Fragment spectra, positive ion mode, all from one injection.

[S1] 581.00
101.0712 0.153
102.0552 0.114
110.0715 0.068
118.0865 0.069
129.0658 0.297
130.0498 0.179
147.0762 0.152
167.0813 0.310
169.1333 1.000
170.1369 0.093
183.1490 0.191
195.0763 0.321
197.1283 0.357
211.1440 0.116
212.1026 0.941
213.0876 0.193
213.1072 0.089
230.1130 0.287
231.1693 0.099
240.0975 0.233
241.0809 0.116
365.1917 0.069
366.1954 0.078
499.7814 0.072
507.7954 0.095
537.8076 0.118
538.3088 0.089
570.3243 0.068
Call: Low-mass fragments fit 167.0813 C8H11N2O2+, 147.0762 C5H11N2O3+, 130.0498 C5H8NO3+, 129.0658 C5H9N2O2+, 118.0865 C5H12NO2+, 102.0552 C4H8NO2+, 101.0712 C4H9N2O+. Retention 3.4 min.

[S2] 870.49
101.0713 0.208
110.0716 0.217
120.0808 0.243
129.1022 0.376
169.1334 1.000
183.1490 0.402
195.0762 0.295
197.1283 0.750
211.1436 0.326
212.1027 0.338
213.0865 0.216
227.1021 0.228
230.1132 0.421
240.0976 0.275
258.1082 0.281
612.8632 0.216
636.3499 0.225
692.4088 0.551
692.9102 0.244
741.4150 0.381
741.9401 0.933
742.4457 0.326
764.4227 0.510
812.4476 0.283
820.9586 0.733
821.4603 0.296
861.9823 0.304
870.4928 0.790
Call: Low-mass fragments fit 169.1334 C9H17N2O+, 129.1022 C6H13N2O+, 120.0808 C8H10N+, 101.0713 C4H9N2O+. Retention 3.4 min.

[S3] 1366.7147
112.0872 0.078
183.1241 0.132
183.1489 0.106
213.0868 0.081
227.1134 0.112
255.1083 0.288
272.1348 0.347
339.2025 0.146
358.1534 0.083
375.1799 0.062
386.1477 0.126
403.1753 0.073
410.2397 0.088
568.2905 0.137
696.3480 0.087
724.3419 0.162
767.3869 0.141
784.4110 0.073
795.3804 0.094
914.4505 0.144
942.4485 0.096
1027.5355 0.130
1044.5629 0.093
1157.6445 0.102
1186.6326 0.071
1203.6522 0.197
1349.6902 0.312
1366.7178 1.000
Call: Unassigned. Retention 3.4 min.

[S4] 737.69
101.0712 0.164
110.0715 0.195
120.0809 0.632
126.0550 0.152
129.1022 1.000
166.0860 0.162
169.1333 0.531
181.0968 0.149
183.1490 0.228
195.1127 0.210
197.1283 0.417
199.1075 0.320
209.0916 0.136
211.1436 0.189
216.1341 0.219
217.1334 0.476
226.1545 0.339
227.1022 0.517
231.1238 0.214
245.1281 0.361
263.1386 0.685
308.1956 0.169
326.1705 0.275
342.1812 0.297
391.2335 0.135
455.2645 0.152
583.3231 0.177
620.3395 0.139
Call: Low-mass fragments fit 169.1333 C9H17N2O+, 129.1022 C6H13N2O+, 126.0550 C6H8NO2+, 120.0809 C8H10N+, 101.0712 C4H9N2O+. Retention 3.4 min.

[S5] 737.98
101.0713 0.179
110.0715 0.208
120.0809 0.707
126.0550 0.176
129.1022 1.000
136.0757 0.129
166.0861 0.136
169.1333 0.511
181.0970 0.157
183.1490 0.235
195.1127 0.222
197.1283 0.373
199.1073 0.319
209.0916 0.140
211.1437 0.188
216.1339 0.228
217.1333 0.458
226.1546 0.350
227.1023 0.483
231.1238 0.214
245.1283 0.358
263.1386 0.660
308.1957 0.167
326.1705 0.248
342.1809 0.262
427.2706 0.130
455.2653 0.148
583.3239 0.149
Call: Low-mass fragments fit 169.1333 C9H17N2O+, 136.0757 C8H10NO+, 129.1022 C6H13N2O+, 126.0550 C6H8NO2+, 120.0809 C8H10N+, 101.0713 C4H9N2O+. Retention 3.4 min.

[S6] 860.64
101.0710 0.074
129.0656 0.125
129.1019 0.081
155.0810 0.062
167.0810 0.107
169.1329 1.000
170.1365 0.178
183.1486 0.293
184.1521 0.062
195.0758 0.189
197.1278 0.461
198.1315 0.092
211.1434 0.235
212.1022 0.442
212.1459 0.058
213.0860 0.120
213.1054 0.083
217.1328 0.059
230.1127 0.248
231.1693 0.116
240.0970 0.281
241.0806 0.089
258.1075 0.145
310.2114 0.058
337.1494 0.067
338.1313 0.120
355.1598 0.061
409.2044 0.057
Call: Low-mass fragments fit 129.0656 C5H9N2O2+, 101.0710 C4H9N2O+. Retention 3.4 min.

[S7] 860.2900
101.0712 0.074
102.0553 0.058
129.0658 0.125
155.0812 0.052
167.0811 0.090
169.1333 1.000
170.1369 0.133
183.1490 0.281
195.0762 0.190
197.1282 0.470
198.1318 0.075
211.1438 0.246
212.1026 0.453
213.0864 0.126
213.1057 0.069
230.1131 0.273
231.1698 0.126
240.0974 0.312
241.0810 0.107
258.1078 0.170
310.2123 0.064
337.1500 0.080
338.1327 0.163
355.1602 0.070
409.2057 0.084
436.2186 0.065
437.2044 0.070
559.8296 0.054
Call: Low-mass fragments fit 169.1333 C9H17N2O+, 129.0658 C5H9N2O2+, 102.0553 C4H8NO2+, 101.0712 C4H9N2O+. Retention 3.4 min.

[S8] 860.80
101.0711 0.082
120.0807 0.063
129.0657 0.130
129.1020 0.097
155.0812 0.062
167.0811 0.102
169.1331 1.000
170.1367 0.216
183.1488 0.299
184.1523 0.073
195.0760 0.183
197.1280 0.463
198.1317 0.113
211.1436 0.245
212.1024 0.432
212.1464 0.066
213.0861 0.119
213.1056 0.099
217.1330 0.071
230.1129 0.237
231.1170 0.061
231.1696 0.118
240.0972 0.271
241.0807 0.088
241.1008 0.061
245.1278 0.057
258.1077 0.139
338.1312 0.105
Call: Low-mass fragments fit 129.1020 C6H13N2O+, 129.0657 C5H9N2O2+, 120.0807 C8H10N+, 101.0711 C4H9N2O+. Retention 3.4 min.

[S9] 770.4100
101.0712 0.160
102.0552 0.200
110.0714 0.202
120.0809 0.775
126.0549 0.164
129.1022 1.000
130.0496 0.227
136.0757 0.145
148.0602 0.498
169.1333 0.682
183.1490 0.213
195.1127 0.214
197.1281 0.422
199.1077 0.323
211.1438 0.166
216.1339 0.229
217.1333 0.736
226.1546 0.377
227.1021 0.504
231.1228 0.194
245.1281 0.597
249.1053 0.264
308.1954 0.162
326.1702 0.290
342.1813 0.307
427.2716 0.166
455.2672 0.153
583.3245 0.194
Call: Low-mass fragments fit 169.1333 C9H17N2O+, 136.0757 C8H10NO+, 130.0496 C5H8NO3+, 129.1022 C6H13N2O+, 126.0549 C6H8NO2+, 120.0809 C8H10N+, 110.0714 C5H8N3+, 102.0552 C4H8NO2+, 101.0712 C4H9N2O+. Retention 3.4 min.

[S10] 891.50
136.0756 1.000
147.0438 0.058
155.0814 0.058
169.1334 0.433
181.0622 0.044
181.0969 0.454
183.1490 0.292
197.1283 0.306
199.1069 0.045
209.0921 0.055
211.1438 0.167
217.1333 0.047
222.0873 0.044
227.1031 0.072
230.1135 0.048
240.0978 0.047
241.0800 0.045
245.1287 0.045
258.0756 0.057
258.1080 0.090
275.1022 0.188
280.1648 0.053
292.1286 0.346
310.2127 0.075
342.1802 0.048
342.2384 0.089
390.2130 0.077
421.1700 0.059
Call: Low-mass fragments fit 169.1334 C9H17N2O+, 155.0814 C7H11N2O2+, 136.0756 C8H10NO+. Retention 3.4 min.

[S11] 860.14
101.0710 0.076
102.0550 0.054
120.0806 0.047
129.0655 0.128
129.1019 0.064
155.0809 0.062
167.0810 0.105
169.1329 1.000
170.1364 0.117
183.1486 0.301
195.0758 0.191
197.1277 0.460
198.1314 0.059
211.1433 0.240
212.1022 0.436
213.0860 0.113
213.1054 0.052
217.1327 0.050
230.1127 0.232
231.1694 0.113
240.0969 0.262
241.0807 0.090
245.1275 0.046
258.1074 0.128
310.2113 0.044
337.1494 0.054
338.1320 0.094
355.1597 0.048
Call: Low-mass fragments fit 129.0655 C5H9N2O2+, 102.0550 C4H8NO2+, 101.0710 C4H9N2O+. Retention 3.5 min.

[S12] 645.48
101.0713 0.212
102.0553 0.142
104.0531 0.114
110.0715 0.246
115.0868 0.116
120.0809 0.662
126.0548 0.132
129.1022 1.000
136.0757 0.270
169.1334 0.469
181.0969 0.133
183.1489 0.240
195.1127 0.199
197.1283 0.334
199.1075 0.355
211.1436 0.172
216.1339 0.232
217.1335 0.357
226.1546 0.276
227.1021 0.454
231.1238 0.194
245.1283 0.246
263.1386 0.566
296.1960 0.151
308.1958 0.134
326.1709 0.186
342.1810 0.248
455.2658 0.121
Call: Low-mass fragments fit 169.1334 C9H17N2O+, 136.0757 C8H10NO+, 129.1022 C6H13N2O+, 126.0548 C6H8NO2+, 120.0809 C8H10N+, 115.0868 C5H11N2O+, 102.0553 C4H8NO2+, 101.0713 C4H9N2O+. Retention 3.5 min.

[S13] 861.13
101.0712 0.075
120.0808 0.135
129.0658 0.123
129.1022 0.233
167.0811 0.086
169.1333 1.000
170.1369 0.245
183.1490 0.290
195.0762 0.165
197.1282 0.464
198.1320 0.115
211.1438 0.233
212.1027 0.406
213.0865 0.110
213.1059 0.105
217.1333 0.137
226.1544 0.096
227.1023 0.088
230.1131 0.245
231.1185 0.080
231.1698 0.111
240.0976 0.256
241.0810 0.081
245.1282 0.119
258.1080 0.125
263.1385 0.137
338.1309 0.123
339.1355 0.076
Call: Low-mass fragments fit 169.1333 C9H17N2O+, 129.1022 C6H13N2O+, 129.0658 C5H9N2O2+, 120.0808 C8H10N+, 101.0712 C4H9N2O+. Retention 3.5 min.

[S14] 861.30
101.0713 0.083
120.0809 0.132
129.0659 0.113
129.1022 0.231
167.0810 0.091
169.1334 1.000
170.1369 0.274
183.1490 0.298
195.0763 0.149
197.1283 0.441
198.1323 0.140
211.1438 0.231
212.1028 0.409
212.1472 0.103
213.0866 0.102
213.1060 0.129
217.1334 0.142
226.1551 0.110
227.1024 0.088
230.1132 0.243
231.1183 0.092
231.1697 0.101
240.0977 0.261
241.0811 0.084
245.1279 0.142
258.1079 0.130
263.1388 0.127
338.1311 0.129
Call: Low-mass fragments fit 169.1334 C9H17N2O+, 129.1022 C6H13N2O+, 129.0659 C5H9N2O2+, 120.0809 C8H10N+, 101.0713 C4H9N2O+. Retention 3.5 min.

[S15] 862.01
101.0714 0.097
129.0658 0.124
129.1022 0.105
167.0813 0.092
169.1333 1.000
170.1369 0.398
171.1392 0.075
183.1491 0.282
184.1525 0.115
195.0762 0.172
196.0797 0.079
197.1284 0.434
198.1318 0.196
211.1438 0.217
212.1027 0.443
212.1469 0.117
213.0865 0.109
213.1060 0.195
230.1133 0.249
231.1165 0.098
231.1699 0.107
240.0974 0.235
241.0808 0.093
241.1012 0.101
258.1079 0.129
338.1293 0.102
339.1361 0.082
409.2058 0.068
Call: Low-mass fragments fit 169.1333 C9H17N2O+, 167.0813 C8H11N2O2+, 129.1022 C6H13N2O+, 129.0658 C5H9N2O2+, 101.0714 C4H9N2O+. Retention 3.5 min.

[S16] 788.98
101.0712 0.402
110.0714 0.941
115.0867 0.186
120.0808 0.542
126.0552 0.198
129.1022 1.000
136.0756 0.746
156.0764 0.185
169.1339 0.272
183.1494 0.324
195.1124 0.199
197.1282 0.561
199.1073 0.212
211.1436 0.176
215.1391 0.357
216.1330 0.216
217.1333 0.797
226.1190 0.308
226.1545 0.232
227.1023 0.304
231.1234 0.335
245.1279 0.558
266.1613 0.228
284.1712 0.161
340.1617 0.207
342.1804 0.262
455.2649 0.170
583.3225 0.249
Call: Low-mass fragments fit 169.1339 C9H17N2O+, 156.0764 C6H10N3O2+, 136.0756 C8H10NO+, 129.1022 C6H13N2O+, 126.0552 C6H8NO2+, 120.0808 C8H10N+, 115.0867 C5H11N2O+, 110.0714 C5H8N3+, 101.0712 C4H9N2O+. Retention 3.5 min.

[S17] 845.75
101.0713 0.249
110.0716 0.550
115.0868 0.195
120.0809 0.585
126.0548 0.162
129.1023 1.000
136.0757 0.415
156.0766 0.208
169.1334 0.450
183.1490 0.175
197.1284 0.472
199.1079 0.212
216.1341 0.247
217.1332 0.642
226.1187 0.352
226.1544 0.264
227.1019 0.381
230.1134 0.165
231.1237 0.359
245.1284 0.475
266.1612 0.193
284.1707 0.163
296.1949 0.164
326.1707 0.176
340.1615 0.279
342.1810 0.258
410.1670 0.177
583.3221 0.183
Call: Low-mass fragments fit 169.1334 C9H17N2O+, 156.0766 C6H10N3O2+, 136.0757 C8H10NO+, 129.1023 C6H13N2O+, 126.0548 C6H8NO2+, 120.0809 C8H10N+, 115.0868 C5H11N2O+, 101.0713 C4H9N2O+. Retention 3.5 min.

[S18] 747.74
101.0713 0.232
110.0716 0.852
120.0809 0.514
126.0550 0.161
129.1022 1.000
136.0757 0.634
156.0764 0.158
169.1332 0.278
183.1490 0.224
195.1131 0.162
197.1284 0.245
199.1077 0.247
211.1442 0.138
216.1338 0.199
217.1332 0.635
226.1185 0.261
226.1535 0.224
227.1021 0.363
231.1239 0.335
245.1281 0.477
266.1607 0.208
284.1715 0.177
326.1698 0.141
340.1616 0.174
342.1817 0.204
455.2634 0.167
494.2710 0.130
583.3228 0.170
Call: Low-mass fragments fit 156.0764 C6H10N3O2+, 136.0757 C8H10NO+, 129.1022 C6H13N2O+, 126.0550 C6H8NO2+, 120.0809 C8H10N+, 101.0713 C4H9N2O+. Retention 3.5 min.

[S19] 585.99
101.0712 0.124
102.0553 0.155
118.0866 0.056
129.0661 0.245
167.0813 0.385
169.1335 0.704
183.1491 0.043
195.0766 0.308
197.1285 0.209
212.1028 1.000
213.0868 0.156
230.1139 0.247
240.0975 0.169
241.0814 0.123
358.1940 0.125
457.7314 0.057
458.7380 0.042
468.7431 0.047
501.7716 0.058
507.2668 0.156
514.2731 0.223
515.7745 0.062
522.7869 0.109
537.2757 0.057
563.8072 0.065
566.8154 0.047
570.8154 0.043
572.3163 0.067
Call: Low-mass fragments fit 169.1335 C9H17N2O+, 167.0813 C8H11N2O2+, 129.0661 C5H9N2O2+, 118.0866 C5H12NO2+, 102.0553 C4H8NO2+, 101.0712 C4H9N2O+. Retention 3.5 min.

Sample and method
Organisms in the study include: Homo sapiens, Felis catus
MS platform: qExactive
Preparation in this study: Swabs extracted 2 h in 70% methanol, dried, redissolved in methanol; Vanquish UHPLC C18 Kinetex column, water/acetonitrile with 0.1% formic acid gradient, QExactive positive mode data-dependent MS/MS.
Sample: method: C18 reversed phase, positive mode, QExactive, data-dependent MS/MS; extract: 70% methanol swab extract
Project: Fermentation Festival Samples GNPS
